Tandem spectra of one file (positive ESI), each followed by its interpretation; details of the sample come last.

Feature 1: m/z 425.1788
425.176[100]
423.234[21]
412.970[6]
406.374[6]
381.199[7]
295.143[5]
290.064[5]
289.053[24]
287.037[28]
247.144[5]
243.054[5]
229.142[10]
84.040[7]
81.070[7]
No confident formula. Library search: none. RT 4.1 min.

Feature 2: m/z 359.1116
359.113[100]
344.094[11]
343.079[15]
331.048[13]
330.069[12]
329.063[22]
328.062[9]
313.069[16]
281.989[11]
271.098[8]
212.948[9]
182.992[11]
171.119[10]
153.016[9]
Best ion formula, uncertain: C19H19O7+. RT 4.2 min.

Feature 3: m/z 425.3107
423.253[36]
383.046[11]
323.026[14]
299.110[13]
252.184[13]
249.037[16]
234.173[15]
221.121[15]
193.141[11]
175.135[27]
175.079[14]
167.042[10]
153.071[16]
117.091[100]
Likely PPG (7), CC(O)COC(C)COC(C)COC(C)COC(C)COC(C)COC(C)CO (C21H44O8, [M+H]+). Some main peaks are unassigned, so the spectrum may be mixed. RT 4.2 min.

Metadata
Source: Citrus sinensis
Mass spectrometer: maXis 4G
Sample: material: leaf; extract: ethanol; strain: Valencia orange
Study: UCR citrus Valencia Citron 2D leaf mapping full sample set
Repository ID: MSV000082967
